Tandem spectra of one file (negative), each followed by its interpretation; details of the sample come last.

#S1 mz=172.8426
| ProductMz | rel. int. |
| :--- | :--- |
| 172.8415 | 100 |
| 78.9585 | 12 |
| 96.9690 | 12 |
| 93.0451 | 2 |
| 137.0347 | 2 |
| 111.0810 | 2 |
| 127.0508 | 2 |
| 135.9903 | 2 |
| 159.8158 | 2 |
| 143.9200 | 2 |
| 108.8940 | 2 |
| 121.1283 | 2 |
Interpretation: Likely inorganic or metal-containing ion. RT = 1.0 min CE 35.

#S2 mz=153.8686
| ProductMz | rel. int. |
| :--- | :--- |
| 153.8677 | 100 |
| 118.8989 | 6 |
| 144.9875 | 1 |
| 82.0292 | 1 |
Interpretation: Likely inorganic or metal-containing ion. This scan alone may not settle the call. RT = 1.0 min CE 35.

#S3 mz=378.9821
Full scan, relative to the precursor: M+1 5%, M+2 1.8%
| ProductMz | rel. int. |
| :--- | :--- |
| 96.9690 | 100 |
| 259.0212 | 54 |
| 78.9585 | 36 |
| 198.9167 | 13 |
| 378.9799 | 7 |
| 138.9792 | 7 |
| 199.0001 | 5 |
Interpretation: C6H14NaO13P2-; most likely C6H16O13P2 as [M+Na-2H]-. No structure assigned. This ion alone may not settle the call. RT = 1.0 min CE 35.
Peak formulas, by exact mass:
378.9799 precursor
199.0001 C4H8O7P- (C2H6NaO6P lost)
138.9792 C2H4O5P-
96.9690 H2O4P-
78.9585 O3P-

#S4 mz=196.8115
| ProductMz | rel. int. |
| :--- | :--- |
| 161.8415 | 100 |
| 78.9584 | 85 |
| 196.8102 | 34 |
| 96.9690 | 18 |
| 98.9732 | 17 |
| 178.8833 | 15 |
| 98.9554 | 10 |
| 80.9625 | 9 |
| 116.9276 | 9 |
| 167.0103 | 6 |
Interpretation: Likely inorganic or metal-containing ion. The spectrum may be mixed. RT = 1.0 min CE 35.

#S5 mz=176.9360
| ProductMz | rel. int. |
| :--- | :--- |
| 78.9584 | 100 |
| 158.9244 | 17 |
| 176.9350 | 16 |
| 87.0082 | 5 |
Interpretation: Likely inorganic or metal-containing ion. This scan alone may not settle the call. RT = 1.0 min CE 35.

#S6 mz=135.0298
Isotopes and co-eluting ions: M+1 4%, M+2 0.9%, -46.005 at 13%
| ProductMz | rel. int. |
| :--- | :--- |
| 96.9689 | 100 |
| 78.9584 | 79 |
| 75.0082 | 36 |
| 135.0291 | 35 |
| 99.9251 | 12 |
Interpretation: Tentative composition C4H7O5-. May be an in-source fragment. Some main peaks are unassigned, so the spectrum may be mixed. RT = 0.9 min CE 35.

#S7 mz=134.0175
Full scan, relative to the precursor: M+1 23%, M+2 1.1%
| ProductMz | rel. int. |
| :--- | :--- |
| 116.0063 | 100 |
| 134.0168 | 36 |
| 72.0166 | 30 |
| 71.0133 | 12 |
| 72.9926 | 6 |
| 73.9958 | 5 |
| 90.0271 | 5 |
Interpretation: Tentative composition C4H5O5-. What was isolated is the M+1 isotope of that ion. RT = 1.1 min CE 35.

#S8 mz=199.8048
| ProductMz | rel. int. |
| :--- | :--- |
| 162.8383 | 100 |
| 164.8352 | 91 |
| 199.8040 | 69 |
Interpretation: Likely inorganic or metal-containing ion. This scan alone may not settle the call. RT = 0.9 min CE 35.

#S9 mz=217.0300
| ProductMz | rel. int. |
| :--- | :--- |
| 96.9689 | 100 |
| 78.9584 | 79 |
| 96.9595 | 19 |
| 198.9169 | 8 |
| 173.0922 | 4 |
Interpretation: Tentatively 2-C-Methylerythritol 4-phosphate, CC(O)(CO)C(O)COP(=O)(O)O (C5H13O7P, [M-H]-). Class: Organic phosphoric acids and derivatives. What was isolated is the M+2 isotope of that ion. The spectrum may be mixed. RT = 0.9 min CE 35.

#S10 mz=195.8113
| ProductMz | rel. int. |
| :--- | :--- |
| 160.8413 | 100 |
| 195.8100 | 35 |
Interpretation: Likely inorganic or metal-containing ion. RT = 0.9 min CE 35.

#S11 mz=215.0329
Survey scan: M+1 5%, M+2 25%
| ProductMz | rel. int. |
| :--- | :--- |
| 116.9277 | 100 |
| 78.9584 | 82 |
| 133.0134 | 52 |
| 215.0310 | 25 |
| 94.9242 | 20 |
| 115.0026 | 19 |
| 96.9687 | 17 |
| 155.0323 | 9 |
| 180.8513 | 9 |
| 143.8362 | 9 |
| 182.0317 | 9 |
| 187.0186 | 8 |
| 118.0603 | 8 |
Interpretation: Ion formula C5H12O7P-; adduct and structure open. RT = 1.0 min CE 35.

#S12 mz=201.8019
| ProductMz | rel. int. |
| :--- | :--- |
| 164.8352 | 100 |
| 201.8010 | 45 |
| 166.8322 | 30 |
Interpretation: Likely inorganic or metal-containing ion. This scan alone may not settle the call. RT = 0.9 min CE 35.

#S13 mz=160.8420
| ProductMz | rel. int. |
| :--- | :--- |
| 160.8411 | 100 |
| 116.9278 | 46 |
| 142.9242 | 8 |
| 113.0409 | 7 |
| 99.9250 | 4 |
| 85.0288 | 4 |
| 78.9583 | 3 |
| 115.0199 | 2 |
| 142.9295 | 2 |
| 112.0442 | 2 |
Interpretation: Likely inorganic or metal-containing ion. RT = 0.9 min CE 35.

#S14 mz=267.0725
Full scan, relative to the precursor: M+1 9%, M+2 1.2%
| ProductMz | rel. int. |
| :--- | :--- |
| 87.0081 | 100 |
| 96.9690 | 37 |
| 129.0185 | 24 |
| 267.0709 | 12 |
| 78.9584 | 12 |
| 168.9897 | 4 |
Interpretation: Likely deamino-beta-neuraminic acid, O=C(O)C1(O)CC(O)C(O)C(C(O)C(O)CO)O1 (C9H16O9, [M-H]-). Class: Organooxygen compounds. RT = 0.9 min CE 35.
Peak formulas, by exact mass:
267.0709 precursor
129.0185 C5H5O4- (C4H10O5 lost)
87.0081 C3H3O3- (C6H12O6 lost)
Chance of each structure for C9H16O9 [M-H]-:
deamino-beta-neuraminic acid, O=C(O)C1(O)CC(O)C(O)C(C(O)C(O)CO)O1: 75%
siaX, O=C(O)C(=O)CC(O)C(O)C(O)C(O)C(O)CO: 3%
not listed: 22%

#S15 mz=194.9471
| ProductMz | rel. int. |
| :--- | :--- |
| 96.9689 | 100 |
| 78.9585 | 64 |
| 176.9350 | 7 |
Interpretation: Likely inorganic or metal-containing ion. RT = 1.0 min CE 35.

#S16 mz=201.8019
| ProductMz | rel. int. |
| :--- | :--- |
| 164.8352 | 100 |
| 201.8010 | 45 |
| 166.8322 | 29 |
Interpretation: Likely inorganic or metal-containing ion. This scan alone may not settle the call. RT = 1.0 min CE 35.

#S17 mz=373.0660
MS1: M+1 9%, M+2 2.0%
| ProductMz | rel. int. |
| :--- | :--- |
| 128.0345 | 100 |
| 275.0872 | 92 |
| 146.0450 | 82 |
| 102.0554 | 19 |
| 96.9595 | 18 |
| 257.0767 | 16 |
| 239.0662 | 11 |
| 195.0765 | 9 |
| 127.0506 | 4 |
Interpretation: Losses from the precursor: H3PO4 to 275.0872. RT = 1.1 min CE 35.

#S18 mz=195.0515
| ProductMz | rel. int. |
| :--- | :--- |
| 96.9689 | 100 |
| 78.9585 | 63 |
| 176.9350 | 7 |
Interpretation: Tentative composition C6H11O7-. Some main peaks are unassigned, so the spectrum may be mixed. The spectrum may be mixed. RT = 1.0 min CE 35.

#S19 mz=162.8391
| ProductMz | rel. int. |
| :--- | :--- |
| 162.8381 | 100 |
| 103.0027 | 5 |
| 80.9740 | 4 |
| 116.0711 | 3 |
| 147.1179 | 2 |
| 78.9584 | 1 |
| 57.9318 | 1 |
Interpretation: Likely inorganic or metal-containing ion. This scan alone may not settle the call. RT = 0.9 min CE 35.

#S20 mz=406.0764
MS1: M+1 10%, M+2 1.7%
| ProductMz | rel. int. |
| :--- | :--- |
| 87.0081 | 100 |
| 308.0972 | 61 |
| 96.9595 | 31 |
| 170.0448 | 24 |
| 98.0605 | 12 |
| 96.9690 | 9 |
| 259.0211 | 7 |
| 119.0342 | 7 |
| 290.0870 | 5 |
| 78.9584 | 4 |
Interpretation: Losses from the precursor: H3PO4 to 308.0972. RT = 1.0 min CE 35.

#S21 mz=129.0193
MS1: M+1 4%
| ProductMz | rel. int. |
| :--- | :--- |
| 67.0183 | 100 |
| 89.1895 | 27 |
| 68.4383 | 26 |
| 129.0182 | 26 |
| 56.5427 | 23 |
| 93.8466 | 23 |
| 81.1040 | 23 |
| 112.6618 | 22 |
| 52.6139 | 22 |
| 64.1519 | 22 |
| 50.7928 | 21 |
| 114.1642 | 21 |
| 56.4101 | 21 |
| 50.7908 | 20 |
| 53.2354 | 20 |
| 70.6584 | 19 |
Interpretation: Ion formula C5H5O4-; adduct and structure open. This scan alone may not settle the call. Some main peaks are unassigned, so the spectrum may be mixed. RT = 1.0 min CE 35.

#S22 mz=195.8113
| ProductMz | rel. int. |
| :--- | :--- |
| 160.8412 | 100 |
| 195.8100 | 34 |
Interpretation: Likely inorganic or metal-containing ion. RT = 1.0 min CE 35.

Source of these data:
Organism: Homo sapiens
Mass spectrometer: Thermo Fusion Tribrid Orbitrap
Preparation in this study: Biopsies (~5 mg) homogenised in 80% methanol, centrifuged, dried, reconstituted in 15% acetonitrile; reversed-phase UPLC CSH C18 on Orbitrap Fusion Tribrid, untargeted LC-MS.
Treatment: before FMT-AID
Material: colon biopsy
Clinical group: ulcerative colitis
Sample: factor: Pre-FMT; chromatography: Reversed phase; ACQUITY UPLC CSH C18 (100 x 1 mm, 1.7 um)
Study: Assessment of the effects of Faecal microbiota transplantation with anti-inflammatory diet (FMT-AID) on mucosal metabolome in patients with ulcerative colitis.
